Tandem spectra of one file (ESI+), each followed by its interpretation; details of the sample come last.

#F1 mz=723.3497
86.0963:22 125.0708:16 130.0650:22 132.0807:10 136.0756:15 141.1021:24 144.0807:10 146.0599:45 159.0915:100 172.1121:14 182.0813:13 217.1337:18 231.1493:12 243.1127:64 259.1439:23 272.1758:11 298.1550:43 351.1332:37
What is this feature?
Best ion formula, uncertain: C40H47N6O7+. RT = 376 s.
Peak assignments: m/z 86.0963 C5H12N+; m/z 125.0708 C6H9N2O+; m/z 130.0650 C9H8N+; m/z 132.0807 C9H10N+; m/z 136.0756 C8H10NO+; m/z 141.1021 C7H13N2O+; m/z 144.0807 C10H10N+; m/z 146.0599 C9H8NO+; m/z 159.0915 C10H11N2+; m/z 172.1121 C12H14N+; m/z 182.0813 C9H12NO3+; m/z 217.1337 C13H17N2O+; m/z 231.1493 C14H19N2O+; m/z 243.1127 C14H15N2O2+; m/z 259.1439 C15H19N2O2+; m/z 272.1758 C16H22N3O+; m/z 298.1550 C17H20N3O2+

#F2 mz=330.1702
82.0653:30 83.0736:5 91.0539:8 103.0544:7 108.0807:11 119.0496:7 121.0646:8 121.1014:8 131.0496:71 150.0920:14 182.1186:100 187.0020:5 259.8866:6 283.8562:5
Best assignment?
The ion is C19H24NO4+. A better scan would help confirm this. RT = 380 s

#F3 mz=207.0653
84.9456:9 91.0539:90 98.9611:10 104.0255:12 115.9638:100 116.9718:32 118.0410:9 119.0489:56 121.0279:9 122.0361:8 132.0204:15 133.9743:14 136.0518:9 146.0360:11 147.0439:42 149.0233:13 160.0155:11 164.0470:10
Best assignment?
The ion is C11H11O4+. RT = 377 s.
Peak assignments: m/z 91.0539 C7H7+; m/z 104.0255 C7H4O+•; m/z 119.0489 C8H7O+ (loss of C3H4O3); m/z 121.0279 C7H5O2+ (loss of C4H6O2); m/z 146.0360 C9H6O2+•; m/z 147.0439 C9H7O2+ (loss of C2H4O2); m/z 149.0233 C8H5O3+ (loss of C3H6O); m/z 164.0470 C9H8O3+•

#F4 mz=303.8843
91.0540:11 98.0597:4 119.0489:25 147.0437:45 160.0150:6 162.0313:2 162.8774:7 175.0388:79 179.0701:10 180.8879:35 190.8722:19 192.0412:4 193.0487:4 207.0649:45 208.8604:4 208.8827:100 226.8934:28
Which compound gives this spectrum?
Reads as metal adduct ion. RT = 378 s

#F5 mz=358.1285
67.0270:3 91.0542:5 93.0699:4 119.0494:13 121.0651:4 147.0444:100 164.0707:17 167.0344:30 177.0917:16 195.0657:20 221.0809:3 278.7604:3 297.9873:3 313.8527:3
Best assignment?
Best ion formula, uncertain: C19H20NO6+. RT = 389 s.
Peak assignments: m/z 91.0542 C7H7+; m/z 119.0494 C8H7O+; m/z 147.0444 C9H7O2+; m/z 164.0707 C9H10NO2+

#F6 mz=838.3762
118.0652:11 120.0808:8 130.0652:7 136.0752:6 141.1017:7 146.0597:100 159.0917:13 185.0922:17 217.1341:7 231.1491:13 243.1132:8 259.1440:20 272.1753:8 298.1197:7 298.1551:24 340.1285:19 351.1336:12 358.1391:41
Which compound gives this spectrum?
Fragments with one fitting formula: 159.0917 C10H11N2+, 141.1017 C7H13N2O+, 136.0752 C8H10NO+, 130.0652 C9H8N+, 120.0808 C8H10N+, 118.0652 C8H8N+. RT = 389 s

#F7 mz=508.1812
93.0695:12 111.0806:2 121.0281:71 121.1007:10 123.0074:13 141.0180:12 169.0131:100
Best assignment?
Candidate ion formulas, none certain: C24H30NO11+ (88% of fragment height). Top candidate: [M+NH4]+ of C24H26O11. Assuming C24H30NO11+: fragments: 169.0131 C7H5O5+, 141.0180 C6H5O4+, 121.1007 C9H13+, 121.0281 C7H5O2+, 93.0695 C7H9+. RT = 387 s

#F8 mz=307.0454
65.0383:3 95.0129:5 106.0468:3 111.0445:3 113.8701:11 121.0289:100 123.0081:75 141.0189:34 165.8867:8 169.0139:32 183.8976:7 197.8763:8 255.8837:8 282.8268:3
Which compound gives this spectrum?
Best ion formula, uncertain: C14H11O8+. The call may need more than this one scan. RT = 388 s.
Peak assignments: m/z 95.0129 C5H3O2+; m/z 121.0289 C7H5O2+

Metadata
Organism or sample type: Piper fimbriulatum
Method: Orbitrap ID-X, LC-MS/MS
Dataset: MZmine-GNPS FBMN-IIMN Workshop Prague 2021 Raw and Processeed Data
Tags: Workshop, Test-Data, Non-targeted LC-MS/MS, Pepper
